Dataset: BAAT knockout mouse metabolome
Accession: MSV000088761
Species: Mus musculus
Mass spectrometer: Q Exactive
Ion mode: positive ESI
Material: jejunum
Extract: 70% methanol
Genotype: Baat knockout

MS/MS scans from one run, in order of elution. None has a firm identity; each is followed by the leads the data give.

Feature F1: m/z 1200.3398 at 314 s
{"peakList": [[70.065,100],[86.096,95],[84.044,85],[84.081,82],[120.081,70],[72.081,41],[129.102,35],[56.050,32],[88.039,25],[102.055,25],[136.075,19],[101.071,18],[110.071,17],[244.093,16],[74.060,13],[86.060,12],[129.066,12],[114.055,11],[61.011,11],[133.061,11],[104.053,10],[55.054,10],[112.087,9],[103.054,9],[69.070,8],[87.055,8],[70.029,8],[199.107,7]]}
Fragments with one fitting formula: 136.075 C8H10NO+, 129.102 C6H13N2O+, 129.066 C5H9N2O2+, 120.081 C8H10N+, 114.055 C5H8NO2+, 112.087 C5H10N3+, 110.071 C5H8N3+, 103.054 C8H7+, 102.055 C4H8NO2+, 101.071 C4H9N2O+, 88.039 C3H6NO2+, 87.055 C3H7N2O+, 86.096 C5H12N+, 86.060 C4H8NO+, 84.081 C5H10N+, 84.044 C4H6NO+, 74.060 C3H8NO+, 72.081 C4H10N+, 70.065 C4H8N+, 70.029 C3H4NO+, 69.070 C5H9+, 56.050 C3H6N+, 55.054 C4H7+. No confident formula. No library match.

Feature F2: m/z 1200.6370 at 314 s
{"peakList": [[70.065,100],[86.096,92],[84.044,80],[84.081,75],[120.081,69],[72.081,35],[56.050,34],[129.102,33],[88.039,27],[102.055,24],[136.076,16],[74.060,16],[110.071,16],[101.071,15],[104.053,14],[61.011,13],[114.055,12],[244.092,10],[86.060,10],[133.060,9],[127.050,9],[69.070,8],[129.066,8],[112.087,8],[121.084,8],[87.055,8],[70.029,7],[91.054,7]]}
Fragments with one fitting formula: 136.076 C8H10NO+, 129.102 C6H13N2O+, 129.066 C5H9N2O2+, 127.050 C5H7N2O2+, 120.081 C8H10N+, 114.055 C5H8NO2+, 112.087 C5H10N3+, 110.071 C5H8N3+, 102.055 C4H8NO2+, 101.071 C4H9N2O+, 91.054 C7H7+, 88.039 C3H6NO2+, 87.055 C3H7N2O+, 86.096 C5H12N+, 86.060 C4H8NO+, 84.081 C5H10N+, 84.044 C4H6NO+, 74.060 C3H8NO+, 72.081 C4H10N+, 70.065 C4H8N+, 70.029 C3H4NO+, 69.070 C5H9+, 56.050 C3H6N+. No confident formula. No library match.

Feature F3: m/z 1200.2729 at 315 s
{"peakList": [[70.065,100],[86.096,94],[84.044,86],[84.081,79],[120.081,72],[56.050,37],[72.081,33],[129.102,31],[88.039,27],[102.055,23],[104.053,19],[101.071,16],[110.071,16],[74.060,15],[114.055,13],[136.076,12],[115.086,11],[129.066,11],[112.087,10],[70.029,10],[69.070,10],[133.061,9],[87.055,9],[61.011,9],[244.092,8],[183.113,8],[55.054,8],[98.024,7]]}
Fragments with one fitting formula: 136.076 C8H10NO+, 129.102 C6H13N2O+, 129.066 C5H9N2O2+, 120.081 C8H10N+, 115.086 C5H11N2O+, 114.055 C5H8NO2+, 112.087 C5H10N3+, 110.071 C5H8N3+, 102.055 C4H8NO2+, 101.071 C4H9N2O+, 98.024 C4H4NO2+, 88.039 C3H6NO2+, 87.055 C3H7N2O+, 86.096 C5H12N+, 84.081 C5H10N+, 84.044 C4H6NO+, 74.060 C3H8NO+, 72.081 C4H10N+, 70.065 C4H8N+, 70.029 C3H4NO+, 69.070 C5H9+, 56.050 C3H6N+, 55.054 C4H7+. No confident formula. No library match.

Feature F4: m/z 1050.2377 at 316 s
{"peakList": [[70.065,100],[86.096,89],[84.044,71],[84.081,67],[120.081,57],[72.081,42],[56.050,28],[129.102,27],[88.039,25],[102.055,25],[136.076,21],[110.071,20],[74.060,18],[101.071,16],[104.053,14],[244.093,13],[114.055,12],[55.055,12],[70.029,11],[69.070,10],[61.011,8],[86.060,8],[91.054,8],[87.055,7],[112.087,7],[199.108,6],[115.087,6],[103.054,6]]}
Fragments with one fitting formula: 136.076 C8H10NO+, 129.102 C6H13N2O+, 120.081 C8H10N+, 115.087 C5H11N2O+, 114.055 C5H8NO2+, 112.087 C5H10N3+, 110.071 C5H8N3+, 103.054 C8H7+, 102.055 C4H8NO2+, 101.071 C4H9N2O+, 91.054 C7H7+, 88.039 C3H6NO2+, 87.055 C3H7N2O+, 86.096 C5H12N+, 86.060 C4H8NO+, 84.081 C5H10N+, 84.044 C4H6NO+, 74.060 C3H8NO+, 72.081 C4H10N+, 70.065 C4H8N+, 70.029 C3H4NO+, 69.070 C5H9+, 56.050 C3H6N+, 55.055 C4H7+. No confident formula. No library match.

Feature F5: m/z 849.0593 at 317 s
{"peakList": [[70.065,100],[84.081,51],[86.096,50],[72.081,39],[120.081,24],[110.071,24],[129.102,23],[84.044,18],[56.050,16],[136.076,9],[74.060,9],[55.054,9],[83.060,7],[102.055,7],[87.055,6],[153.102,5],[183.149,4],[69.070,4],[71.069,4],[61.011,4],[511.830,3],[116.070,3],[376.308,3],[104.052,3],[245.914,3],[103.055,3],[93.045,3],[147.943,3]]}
Fragments with one fitting formula: 136.076 C8H10NO+, 129.102 C6H13N2O+, 120.081 C8H10N+, 110.071 C5H8N3+, 102.055 C4H8NO2+, 87.055 C3H7N2O+, 86.096 C5H12N+, 84.081 C5H10N+, 84.044 C4H6NO+, 83.060 C4H7N2+, 74.060 C3H8NO+, 72.081 C4H10N+, 70.065 C4H8N+, 56.050 C3H6N+, 55.054 C4H7+. No confident formula. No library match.

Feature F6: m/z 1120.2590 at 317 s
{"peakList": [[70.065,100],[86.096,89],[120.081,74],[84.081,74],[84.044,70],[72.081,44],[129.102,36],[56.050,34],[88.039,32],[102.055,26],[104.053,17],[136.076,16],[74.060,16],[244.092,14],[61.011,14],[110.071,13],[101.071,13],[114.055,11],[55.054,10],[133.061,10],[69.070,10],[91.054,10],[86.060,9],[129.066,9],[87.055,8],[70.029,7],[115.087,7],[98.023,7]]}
Fragments with one fitting formula: 136.076 C8H10NO+, 129.102 C6H13N2O+, 129.066 C5H9N2O2+, 120.081 C8H10N+, 115.087 C5H11N2O+, 114.055 C5H8NO2+, 110.071 C5H8N3+, 102.055 C4H8NO2+, 101.071 C4H9N2O+, 98.023 C4H4NO2+, 91.054 C7H7+, 88.039 C3H6NO2+, 87.055 C3H7N2O+, 86.096 C5H12N+, 86.060 C4H8NO+, 84.081 C5H10N+, 84.044 C4H6NO+, 74.060 C3H8NO+, 72.081 C4H10N+, 70.065 C4H8N+, 70.029 C3H4NO+, 69.070 C5H9+, 56.050 C3H6N+, 55.054 C4H7+. No confident formula. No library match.

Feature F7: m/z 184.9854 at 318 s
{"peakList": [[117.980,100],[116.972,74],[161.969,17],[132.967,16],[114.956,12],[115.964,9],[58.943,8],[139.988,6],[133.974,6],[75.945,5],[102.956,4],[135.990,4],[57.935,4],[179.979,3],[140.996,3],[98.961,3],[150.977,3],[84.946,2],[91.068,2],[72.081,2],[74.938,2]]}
Likely inorganic or metal-containing ion. (p = 0.80)

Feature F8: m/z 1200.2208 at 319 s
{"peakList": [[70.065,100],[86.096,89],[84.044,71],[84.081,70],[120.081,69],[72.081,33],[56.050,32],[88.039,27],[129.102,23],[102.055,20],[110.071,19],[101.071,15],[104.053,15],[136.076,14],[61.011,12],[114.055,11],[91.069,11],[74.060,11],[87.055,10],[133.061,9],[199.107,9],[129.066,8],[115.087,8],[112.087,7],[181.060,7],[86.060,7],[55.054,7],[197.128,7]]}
Fragments with one fitting formula: 136.076 C8H10NO+, 129.102 C6H13N2O+, 129.066 C5H9N2O2+, 120.081 C8H10N+, 115.087 C5H11N2O+, 114.055 C5H8NO2+, 112.087 C5H10N3+, 110.071 C5H8N3+, 102.055 C4H8NO2+, 101.071 C4H9N2O+, 88.039 C3H6NO2+, 87.055 C3H7N2O+, 86.096 C5H12N+, 86.060 C4H8NO+, 84.081 C5H10N+, 84.044 C4H6NO+, 74.060 C3H8NO+, 72.081 C4H10N+, 70.065 C4H8N+, 56.050 C3H6N+, 55.054 C4H7+. No confident formula. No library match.

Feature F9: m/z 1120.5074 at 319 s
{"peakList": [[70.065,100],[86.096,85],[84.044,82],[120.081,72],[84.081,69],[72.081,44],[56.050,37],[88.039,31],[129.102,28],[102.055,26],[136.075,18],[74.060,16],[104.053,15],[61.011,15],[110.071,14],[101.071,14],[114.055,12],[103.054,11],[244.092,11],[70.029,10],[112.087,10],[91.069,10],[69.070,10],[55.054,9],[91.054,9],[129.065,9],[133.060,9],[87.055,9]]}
Fragments with one fitting formula: 136.075 C8H10NO+, 129.102 C6H13N2O+, 129.065 C5H9N2O2+, 120.081 C8H10N+, 114.055 C5H8NO2+, 112.087 C5H10N3+, 110.071 C5H8N3+, 103.054 C8H7+, 102.055 C4H8NO2+, 101.071 C4H9N2O+, 91.054 C7H7+, 88.039 C3H6NO2+, 87.055 C3H7N2O+, 86.096 C5H12N+, 84.081 C5H10N+, 84.044 C4H6NO+, 74.060 C3H8NO+, 72.081 C4H10N+, 70.065 C4H8N+, 70.029 C3H4NO+, 69.070 C5H9+, 56.050 C3H6N+, 55.054 C4H7+. No confident formula. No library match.

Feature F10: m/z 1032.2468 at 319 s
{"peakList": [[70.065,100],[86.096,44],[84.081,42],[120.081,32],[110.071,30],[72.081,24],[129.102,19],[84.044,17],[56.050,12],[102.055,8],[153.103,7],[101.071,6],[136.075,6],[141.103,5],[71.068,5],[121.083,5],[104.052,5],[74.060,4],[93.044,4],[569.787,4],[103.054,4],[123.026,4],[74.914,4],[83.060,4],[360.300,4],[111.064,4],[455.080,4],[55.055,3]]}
Fragments with one fitting formula: 136.075 C8H10NO+, 129.102 C6H13N2O+, 120.081 C8H10N+, 110.071 C5H8N3+, 102.055 C4H8NO2+, 101.071 C4H9N2O+, 86.096 C5H12N+, 84.081 C5H10N+, 84.044 C4H6NO+, 72.081 C4H10N+, 70.065 C4H8N+, 56.050 C3H6N+. No confident formula. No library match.

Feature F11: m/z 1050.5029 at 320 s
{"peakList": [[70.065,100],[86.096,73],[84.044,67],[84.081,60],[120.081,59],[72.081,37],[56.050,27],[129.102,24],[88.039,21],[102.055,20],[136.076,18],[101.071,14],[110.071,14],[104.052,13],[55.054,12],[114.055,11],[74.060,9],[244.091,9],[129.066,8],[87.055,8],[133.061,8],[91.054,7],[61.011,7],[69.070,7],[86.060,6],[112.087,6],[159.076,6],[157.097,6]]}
Fragments with one fitting formula: 159.076 C6H11N2O3+, 157.097 C7H13N2O2+, 136.076 C8H10NO+, 129.102 C6H13N2O+, 129.066 C5H9N2O2+, 120.081 C8H10N+, 114.055 C5H8NO2+, 112.087 C5H10N3+, 110.071 C5H8N3+, 102.055 C4H8NO2+, 101.071 C4H9N2O+, 91.054 C7H7+, 88.039 C3H6NO2+, 87.055 C3H7N2O+, 86.096 C5H12N+, 86.060 C4H8NO+, 84.081 C5H10N+, 84.044 C4H6NO+, 74.060 C3H8NO+, 72.081 C4H10N+, 70.065 C4H8N+, 69.070 C5H9+, 56.050 C3H6N+, 55.054 C4H7+. No confident formula. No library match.

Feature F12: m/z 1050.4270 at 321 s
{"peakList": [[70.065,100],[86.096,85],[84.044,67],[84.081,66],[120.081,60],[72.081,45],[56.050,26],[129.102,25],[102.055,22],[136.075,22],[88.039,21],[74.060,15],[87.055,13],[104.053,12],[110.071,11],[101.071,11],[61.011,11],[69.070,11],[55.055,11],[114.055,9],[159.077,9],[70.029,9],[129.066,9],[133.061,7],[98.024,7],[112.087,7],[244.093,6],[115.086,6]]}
Fragments with one fitting formula: 136.075 C8H10NO+, 129.102 C6H13N2O+, 129.066 C5H9N2O2+, 120.081 C8H10N+, 115.086 C5H11N2O+, 114.055 C5H8NO2+, 112.087 C5H10N3+, 110.071 C5H8N3+, 102.055 C4H8NO2+, 101.071 C4H9N2O+, 98.024 C4H4NO2+, 88.039 C3H6NO2+, 87.055 C3H7N2O+, 86.096 C5H12N+, 84.081 C5H10N+, 84.044 C4H6NO+, 74.060 C3H8NO+, 72.081 C4H10N+, 70.065 C4H8N+, 70.029 C3H4NO+, 69.070 C5H9+, 56.050 C3H6N+, 55.055 C4H7+. No confident formula. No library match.

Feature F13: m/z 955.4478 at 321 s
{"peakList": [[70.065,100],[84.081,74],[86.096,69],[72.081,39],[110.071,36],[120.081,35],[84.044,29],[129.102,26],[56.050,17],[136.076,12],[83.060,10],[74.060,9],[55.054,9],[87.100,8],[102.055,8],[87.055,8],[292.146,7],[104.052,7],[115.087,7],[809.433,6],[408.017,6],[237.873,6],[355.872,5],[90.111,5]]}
Fragments with one fitting formula: 136.076 C8H10NO+, 129.102 C6H13N2O+, 120.081 C8H10N+, 115.087 C5H11N2O+, 110.071 C5H8N3+, 102.055 C4H8NO2+, 87.055 C3H7N2O+, 86.096 C5H12N+, 84.081 C5H10N+, 84.044 C4H6NO+, 83.060 C4H7N2+, 74.060 C3H8NO+, 72.081 C4H10N+, 70.065 C4H8N+, 56.050 C3H6N+, 55.054 C4H7+. No confident formula. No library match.

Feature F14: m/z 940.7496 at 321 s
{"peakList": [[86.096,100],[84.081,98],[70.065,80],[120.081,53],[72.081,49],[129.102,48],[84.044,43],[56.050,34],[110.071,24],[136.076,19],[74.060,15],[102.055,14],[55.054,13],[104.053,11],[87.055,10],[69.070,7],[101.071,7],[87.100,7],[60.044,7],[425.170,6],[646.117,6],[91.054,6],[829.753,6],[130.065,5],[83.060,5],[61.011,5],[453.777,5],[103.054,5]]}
Fragments with one fitting formula: 136.076 C8H10NO+, 130.065 C9H8N+, 129.102 C6H13N2O+, 120.081 C8H10N+, 110.071 C5H8N3+, 103.054 C8H7+, 102.055 C4H8NO2+, 101.071 C4H9N2O+, 91.054 C7H7+, 87.055 C3H7N2O+, 86.096 C5H12N+, 84.081 C5H10N+, 84.044 C4H6NO+, 83.060 C4H7N2+, 74.060 C3H8NO+, 72.081 C4H10N+, 70.065 C4H8N+, 69.070 C5H9+, 60.044 C2H6NO+, 56.050 C3H6N+, 55.054 C4H7+. No confident formula. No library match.

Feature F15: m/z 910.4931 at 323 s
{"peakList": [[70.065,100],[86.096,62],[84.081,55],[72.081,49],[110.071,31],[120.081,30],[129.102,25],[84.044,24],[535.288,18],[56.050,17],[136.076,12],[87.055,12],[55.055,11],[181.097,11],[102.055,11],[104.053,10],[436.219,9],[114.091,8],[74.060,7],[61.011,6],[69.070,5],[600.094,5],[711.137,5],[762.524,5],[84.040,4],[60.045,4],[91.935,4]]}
Fragments with one fitting formula: 136.076 C8H10NO+, 129.102 C6H13N2O+, 120.081 C8H10N+, 114.091 C6H12NO+, 110.071 C5H8N3+, 102.055 C4H8NO2+, 87.055 C3H7N2O+, 86.096 C5H12N+, 84.081 C5H10N+, 84.044 C4H6NO+, 74.060 C3H8NO+, 72.081 C4H10N+, 70.065 C4H8N+, 56.050 C3H6N+, 55.055 C4H7+. No confident formula. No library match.
